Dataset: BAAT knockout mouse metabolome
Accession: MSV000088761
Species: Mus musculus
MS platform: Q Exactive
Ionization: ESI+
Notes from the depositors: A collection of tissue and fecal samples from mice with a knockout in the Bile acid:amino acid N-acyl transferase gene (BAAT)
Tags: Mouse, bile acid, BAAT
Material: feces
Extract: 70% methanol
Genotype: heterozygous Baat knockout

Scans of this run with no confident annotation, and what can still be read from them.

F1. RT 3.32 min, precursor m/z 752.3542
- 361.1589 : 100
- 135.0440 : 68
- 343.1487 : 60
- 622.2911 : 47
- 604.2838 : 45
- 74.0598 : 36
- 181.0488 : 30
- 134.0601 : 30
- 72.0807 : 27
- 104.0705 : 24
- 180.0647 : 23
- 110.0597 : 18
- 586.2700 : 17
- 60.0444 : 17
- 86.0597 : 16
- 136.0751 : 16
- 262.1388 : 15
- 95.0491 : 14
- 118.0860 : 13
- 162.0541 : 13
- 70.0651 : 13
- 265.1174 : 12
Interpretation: Fragments with one fitting formula: 118.0860 C5H12NO2+, 110.0597 C6H8NO+, 104.0705 C4H10NO2+, 95.0491 C6H7O+, 86.0597 C4H8NO+, 74.0598 C3H8NO+, 72.0807 C4H10N+, 70.0651 C4H8N+, 60.0444 C2H6NO+.

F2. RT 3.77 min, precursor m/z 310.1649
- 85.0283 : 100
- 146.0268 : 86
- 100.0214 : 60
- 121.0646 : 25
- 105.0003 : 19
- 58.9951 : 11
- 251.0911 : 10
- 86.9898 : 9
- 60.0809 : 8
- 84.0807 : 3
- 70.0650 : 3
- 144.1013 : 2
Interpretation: Best ion formula, uncertain: C16H24NO5+. This ion alone may not settle the call.

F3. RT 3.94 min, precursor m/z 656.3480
- 70.0651 : 100 C4H8N+
- 495.2967 : 73 C28H39N4O4+
- 136.0756 : 55 C8H10NO+
- 84.0443 : 41 C4H6NO+
- 120.0806 : 37 C8H10N+
- 84.0807 : 32 C5H10N+
- 86.0963 : 30 C5H12N+
- 72.0807 : 25 C4H10N+
- 372.1871 : 17
- 115.0867 : 11 C5H11N2O+
- 134.0600 : 11 C8H8NO+
- 226.1185 : 10 C10H16N3O3+
- 110.0711 : 10 C5H8N3+
- 147.0762 : 10 C5H11N2O3+
- 130.0495 : 9 C5H8NO3+
- 102.0550 : 9 C4H8NO2+
- 60.0446 : 9 C2H6NO+
- 101.0708 : 8 C4H9N2O+
- 225.0909 : 8 C15H13O2+
- 112.1119 : 8 C7H14N+
- 180.0658 : 8 C9H10NO3+
- 56.0497 : 7 C3H6N+
Interpretation: Best ion formula, uncertain: C30H50N5O11+. This ion alone may not settle the call.

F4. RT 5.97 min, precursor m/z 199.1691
- 57.0336 : 100 C3H5O+
- 74.0963 : 17
- 109.1011 : 16 C8H13+ (C4H10O2 lost)
- 158.1537 : 13
- 67.0542 : 10 C5H7+
- 81.0697 : 8 C6H9+
- 123.1166 : 8 C9H15+ (C3H8O2 lost)
- 75.0439 : 8 C3H7O2+
- 85.0648 : 7 C5H9O+
- 181.1584 : 6 C12H21O+ (H2O lost)
- 69.0697 : 6 C5H9+
- 100.0754 : 5
- 83.0855 : 4 C6H11+
- 55.0544 : 4
- 107.0855 : 3
- 163.1482 : 3
- 102.0913 : 3
- 95.0855 : 3
- 57.0700 : 3
- 93.0697 : 3
- 121.1012 : 3
- 72.0441 : 3
Interpretation: Ion C12H23O2+, likely [M+H]+ of C12H22O2; structure open.

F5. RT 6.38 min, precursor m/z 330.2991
- 74.0599 : 100 C3H8NO+
- 67.0542 : 23 C5H7+
- 81.0697 : 17 C6H9+
- 173.1172 : 17 C9H17O3+
- 109.1010 : 16 C8H13+
- 330.2993 : 14 precursor
- 277.2155 : 14
- 60.0444 : 13 C2H6NO+
- 55.0544 : 10 C4H7+
- 93.0698 : 9 C7H9+
- 95.0853 : 9 C7H11+
- 69.0698 : 9 C5H9+
- 295.2258 : 8
- 79.0541 : 8 C6H7+
- 83.0854 : 7 C6H11+
- 189.1116 : 6
- 107.0854 : 6 C8H11+
- 97.1010 : 6 C7H13+
- 56.0495 : 6 C3H6N+
- 71.0855 : 5 C5H11+
- 155.1064 : 5 C9H15O2+
- 121.1011 : 4
Interpretation: Ion C19H40NO3+, likely [M+H]+ of C19H39NO3; structure open.

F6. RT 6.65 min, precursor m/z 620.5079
- 297.2416 : 100 C18H33O3+
- 279.2309 : 84 C18H31O2+
- 95.0854 : 77 C7H11+
- 81.0697 : 76 C6H9+
- 67.0542 : 61 C5H7+
- 109.1014 : 40 C8H13+
- 69.0697 : 31 C5H9+
- 55.0543 : 25 C4H7+
- 107.0855 : 25 C8H11+
- 333.2622 : 24 C18H37O5+
- 123.1164 : 24 C9H15+
- 79.0540 : 21 C6H7+
- 315.2536 : 20 C18H35O4+
- 135.1164 : 18 C10H15+
- 93.0698 : 18 C7H9+
- 97.1010 : 16 C7H13+
- 261.2204 : 16 C18H29O+
- 83.0853 : 16 C6H11+
- 121.1010 : 14
- 147.1162 : 13 C11H15+
- 133.1004 : 13 C10H13+
- 161.1320 : 12 C12H17+
Interpretation: Best ion formula, uncertain: C34H70NO8+. This ion alone may not settle the call.

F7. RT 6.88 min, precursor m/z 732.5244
- 383.2414 : 100 C21H35O6+
- 81.0697 : 95 C6H9+
- 95.0853 : 86 C7H11+
- 67.0542 : 60 C5H7+
- 365.2321 : 46 C21H33O5+
- 109.1010 : 41 C8H13+
- 93.0697 : 35 C7H9+
- 79.0539 : 33 C6H7+
- 279.2312 : 28 C18H31O2+
- 107.0854 : 27 C8H11+
- 121.1009 : 24
- 347.2205 : 24 C21H31O4+
- 55.0544 : 23 C4H7+
- 135.1166 : 22 C10H15+
- 69.0699 : 20 C5H9+
- 261.2208 : 20 C18H29O+
- 147.1163 : 18 C11H15+
- 119.0855 : 12 C9H11+
- 123.1167 : 12 C9H15+
- 679.4786 : 12 C39H67O9+ (2 H2O + NH3 lost)
- 91.0670 : 11
- 173.1322 : 11 C13H17+
Interpretation: Best ion formula, uncertain: C39H74NO11+.

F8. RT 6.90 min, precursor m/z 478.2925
- 337.2722 : 100 C21H37O3+
- 104.1068 : 42 C5H14NO+
- 95.0852 : 38 C7H11+
- 81.0696 : 35 C6H9+
- 67.0541 : 33 C5H7+
- 86.0962 : 31 C5H12N+
- 62.0601 : 29 C2H8NO+
- 124.9994 : 28 C2H6O4P+
- 69.0697 : 20 C5H9+
- 151.0752 : 20 C9H11O2+
- 109.1009 : 19 C8H13+
- 149.0953 : 18 C10H13O+
- 184.0732 : 17 C5H15NO4P+
- 107.0853 : 17 C8H11+
- 55.0543 : 16 C4H7+
- 93.0695 : 15 C7H9+
- 91.0543 : 15 C7H7+
- 125.0961 : 15 C8H13O+
- 121.1011 : 13
- 100.1119 : 12 C6H14N+
- 119.0857 : 12 C9H11+
- 306.2788 : 12 C20H36NO+
Interpretation: Best ion formula, uncertain: C23H45NO7P+.

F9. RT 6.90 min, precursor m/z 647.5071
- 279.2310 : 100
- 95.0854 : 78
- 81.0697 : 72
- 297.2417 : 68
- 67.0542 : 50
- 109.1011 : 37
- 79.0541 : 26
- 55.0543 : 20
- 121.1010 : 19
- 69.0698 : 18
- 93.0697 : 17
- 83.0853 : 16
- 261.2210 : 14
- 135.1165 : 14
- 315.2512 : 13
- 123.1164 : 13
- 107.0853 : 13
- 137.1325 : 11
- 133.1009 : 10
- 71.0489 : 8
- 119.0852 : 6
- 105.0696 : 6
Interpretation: Candidate ion formulas, none certain: C36H71O9+ (100% of fragment height). The first would be C36H70O9 as [M+H]+. Assuming C36H71O9+: fragment formulas: 315.2512 C18H35O4+, 297.2417 C18H33O3+, 279.2310 C18H31O2+, 261.2210 C18H29O+, 137.1325 C10H17+, 135.1165 C10H15+, 133.1009 C10H13+, 123.1164 C9H15+, 119.0852 C9H11+, 109.1011 C8H13+, 107.0853 C8H11+, 105.0696 C8H9+, 95.0854 C7H11+, 93.0697 C7H9+, 83.0853 C6H11+, 81.0697 C6H9+, 79.0541 C6H7+, 71.0489 C4H7O+, 69.0698 C5H9+, 67.0542 C5H7+, 55.0543 C4H7+.

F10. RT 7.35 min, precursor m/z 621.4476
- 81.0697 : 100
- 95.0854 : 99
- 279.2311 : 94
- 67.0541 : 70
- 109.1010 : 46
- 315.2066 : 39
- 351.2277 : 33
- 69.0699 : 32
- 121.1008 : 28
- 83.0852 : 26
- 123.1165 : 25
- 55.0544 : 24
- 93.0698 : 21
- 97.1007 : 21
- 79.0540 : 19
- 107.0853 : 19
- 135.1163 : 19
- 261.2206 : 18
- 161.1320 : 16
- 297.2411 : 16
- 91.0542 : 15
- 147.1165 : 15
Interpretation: Candidate ion formulas, none certain: C33H66O8P+ (100% of fragment height); C35H61N2O7+ (100% of fragment height). The first would be C33H65O8P as [M+H]+. Assuming C33H66O8P+: fragment formulas: 351.2277 C17H36O5P+, 315.2066 C17H32O3P+, 297.2411 C18H33O3+, 279.2311 C18H31O2+, 261.2206 C18H29O+, 161.1320 C12H17+, 147.1165 C11H15+, 135.1163 C10H15+, 123.1165 C9H15+, 109.1010 C8H13+, 107.0853 C8H11+, 97.1007 C7H13+, 95.0854 C7H11+, 93.0698 C7H9+, 91.0542 C7H7+, 83.0852 C6H11+, 81.0697 C6H9+, 79.0540 C6H7+, 69.0699 C5H9+, 67.0541 C5H7+, 55.0544 C4H7+.

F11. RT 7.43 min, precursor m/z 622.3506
- 130.0498 : 100 C5H8NO3+
- 76.0214 : 77 C2H6NS+
- 275.0688 : 61
- 81.0699 : 42 C6H9+
- 95.0853 : 28 C7H11+
- 84.0443 : 27 C4H6NO+
- 172.0609 : 24 C7H10NO4+
- 179.0478 : 18 C5H11N2O3S+
- 93.0697 : 17 C7H9+
- 247.0734 : 16
- 67.0543 : 14 C5H7+
- 109.1011 : 14 C8H13+
- 69.0698 : 14 C5H9+
- 107.0852 : 12 C8H11+
- 121.1012 : 12
- 142.0317 : 10 C6H8NOS+
- 79.0541 : 9 C6H7+
- 55.0544 : 7 C4H7+
- 123.1165 : 7 C9H15+
- 58.9951 : 7 C2H3S+
- 105.0695 : 7 C8H9+
- 119.0854 : 7 C9H11+
Interpretation: Ion C32H52N3O7S+, likely [M+H]+ of C32H51N3O7S; structure open.
Possible structures for C32H51N3O7S [M+H]+ (probability): CC(=O)NC(CCC(=O)NC(CS)C(=O)NCC(=O)OCC=C(C)CCC=C(C)CCC=C(C)CCC=C(C)C)C(=O)O (in silico): 0.08; CC(=O)NC(CCC(=O)NC(CSCC=C(C)CCC=C(C)CCC=C(C)CCC=C(C)C)C(=O)NCC(=O)O)C(=O)O (in silico): 0.03; something else: 0.89

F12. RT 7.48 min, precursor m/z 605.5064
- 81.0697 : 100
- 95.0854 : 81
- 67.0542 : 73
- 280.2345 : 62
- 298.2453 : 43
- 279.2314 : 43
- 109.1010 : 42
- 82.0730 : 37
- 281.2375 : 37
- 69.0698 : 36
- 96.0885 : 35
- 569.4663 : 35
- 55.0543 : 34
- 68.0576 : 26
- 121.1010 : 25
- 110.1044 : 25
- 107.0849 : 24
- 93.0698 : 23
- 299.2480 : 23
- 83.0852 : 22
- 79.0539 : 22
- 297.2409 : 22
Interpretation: Fragments with one fitting formula: 109.1010 C8H13+, 107.0849 C8H11+, 95.0854 C7H11+, 93.0698 C7H9+, 83.0852 C6H11+, 81.0697 C6H9+, 79.0539 C6H7+, 69.0698 C5H9+, 67.0542 C5H7+, 55.0543 C4H7+.

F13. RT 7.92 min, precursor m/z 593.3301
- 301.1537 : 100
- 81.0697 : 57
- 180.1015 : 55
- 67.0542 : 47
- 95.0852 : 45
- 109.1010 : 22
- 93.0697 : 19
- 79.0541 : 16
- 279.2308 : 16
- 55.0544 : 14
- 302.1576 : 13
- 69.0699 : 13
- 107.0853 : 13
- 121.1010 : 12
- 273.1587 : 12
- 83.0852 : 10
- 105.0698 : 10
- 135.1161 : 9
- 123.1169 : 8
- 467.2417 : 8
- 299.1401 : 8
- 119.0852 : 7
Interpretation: Fragments with one fitting formula: 135.1161 C10H15+, 123.1169 C9H15+, 119.0852 C9H11+, 109.1010 C8H13+, 107.0853 C8H11+, 105.0698 C8H9+, 95.0852 C7H11+, 93.0697 C7H9+, 83.0852 C6H11+, 81.0697 C6H9+, 79.0541 C6H7+, 69.0699 C5H9+, 67.0542 C5H7+, 55.0544 C4H7+.

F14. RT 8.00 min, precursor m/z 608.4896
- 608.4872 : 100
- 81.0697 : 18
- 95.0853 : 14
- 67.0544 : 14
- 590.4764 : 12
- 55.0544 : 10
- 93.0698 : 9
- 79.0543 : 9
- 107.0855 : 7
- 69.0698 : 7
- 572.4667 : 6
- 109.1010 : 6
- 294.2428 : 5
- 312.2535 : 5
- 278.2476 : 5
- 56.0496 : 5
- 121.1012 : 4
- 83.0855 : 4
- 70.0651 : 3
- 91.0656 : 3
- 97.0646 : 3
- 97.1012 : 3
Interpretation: Candidate ion formulas, none certain: C36H66NO6+ (97% of fragment height). The first would be C36H65NO6 as [M+H]+. Assuming C36H66NO6+: fragments: 590.4764 C36H64NO5+, 572.4667 C36H62NO4+, 312.2535 C18H34NO3+, 294.2428 C18H32NO2+, 278.2476 C18H32NO+, 109.1010 C8H13+, 107.0855 C8H11+, 97.1012 C7H13+, 97.0646 C6H9O+, 95.0853 C7H11+, 93.0698 C7H9+, 83.0855 C6H11+, 81.0697 C6H9+, 79.0543 C6H7+, 70.0651 C4H8N+, 69.0698 C5H9+, 67.0544 C5H7+, 56.0496 C3H6N+, 55.0544 C4H7+.

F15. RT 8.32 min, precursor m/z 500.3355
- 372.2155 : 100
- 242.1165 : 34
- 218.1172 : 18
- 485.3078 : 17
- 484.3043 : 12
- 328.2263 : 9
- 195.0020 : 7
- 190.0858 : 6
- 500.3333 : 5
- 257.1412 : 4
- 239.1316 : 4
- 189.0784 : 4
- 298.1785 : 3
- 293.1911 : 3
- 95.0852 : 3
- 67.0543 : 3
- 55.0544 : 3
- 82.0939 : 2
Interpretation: Candidate ion formulas, none certain: C30H46NO5+ (77% of fragment height). Assuming C30H46NO5+: fragment formulas: 484.3043 C29H42NO5+, 372.2155 C22H30NO4+, 328.2263 C21H30NO2+, 242.1165 C15H16NO2+, 218.1172 C13H16NO2+, 190.0858 C11H12NO2+.

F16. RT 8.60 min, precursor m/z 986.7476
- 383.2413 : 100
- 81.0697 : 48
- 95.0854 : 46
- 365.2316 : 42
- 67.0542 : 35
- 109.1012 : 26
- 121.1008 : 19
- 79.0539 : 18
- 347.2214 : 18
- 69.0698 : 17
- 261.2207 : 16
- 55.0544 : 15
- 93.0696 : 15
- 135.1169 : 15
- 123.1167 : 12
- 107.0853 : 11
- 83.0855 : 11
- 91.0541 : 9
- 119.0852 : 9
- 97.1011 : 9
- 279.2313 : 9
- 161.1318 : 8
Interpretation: Fragments with one fitting formula: 161.1318 C12H17+, 135.1169 C10H15+, 123.1167 C9H15+, 119.0852 C9H11+, 109.1012 C8H13+, 107.0853 C8H11+, 97.1011 C7H13+, 95.0854 C7H11+, 93.0696 C7H9+, 91.0541 C7H7+, 83.0855 C6H11+, 81.0697 C6H9+, 79.0539 C6H7+, 69.0698 C5H9+, 67.0542 C5H7+, 55.0544 C4H7+.

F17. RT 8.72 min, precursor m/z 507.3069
- 353.3039 : 100 C22H41O3+
- 98.9840 : 46 H4O4P+
- 155.0102 : 45 C3H8O5P+
- 55.0544 : 32 C4H7+
- 69.0698 : 30 C5H9+
- 95.0853 : 28 C7H11+
- 81.0697 : 23 C6H9+
- 67.0541 : 22 C5H7+
- 83.0853 : 19 C6H11+
- 489.2962 : 18 C25H46O7P+ (H2O lost)
- 57.0335 : 13 C3H5O+
- 97.1011 : 11 C7H13+
- 57.0700 : 11 C4H9+
- 109.1012 : 11 C8H13+
- 79.0540 : 10 C6H7+
- 93.0696 : 10 C7H9+
- 107.0854 : 10 C8H11+
- 121.1008 : 9
- 279.2677 : 7 C19H35O+
- 123.1159 : 7 C9H15+
- 488.4512 : 7
- 203.9270 : 5
Interpretation: A weak lead: LPG 19:1, C25H49O9P, [M+H-H2O]+. This ion alone may not settle the call.

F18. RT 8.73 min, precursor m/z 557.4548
- 557.4542 : 100 precursor
- 81.0696 : 33 C6H9+
- 67.0542 : 32 C5H7+
- 95.0854 : 29 C7H11+
- 69.0697 : 19 C5H9+
- 105.0698 : 19 C8H9+
- 109.1010 : 17 C8H13+
- 107.0852 : 17 C8H11+
- 55.0543 : 16 C4H7+
- 79.0541 : 12 C6H7+
- 119.0855 : 11 C9H11+
- 145.1011 : 10 C11H13+
- 133.1002 : 10 C10H13+
- 83.0852 : 9 C6H11+
- 121.1004 : 9
- 93.0695 : 8 C7H9+
- 458.1701 : 7
- 91.0629 : 7
- 506.6644 : 7
- 137.1320 : 7 C10H17+
- 84.9197 : 6
- 67.0510 : 5
Interpretation: Best ion formula, uncertain: C36H61O4+.
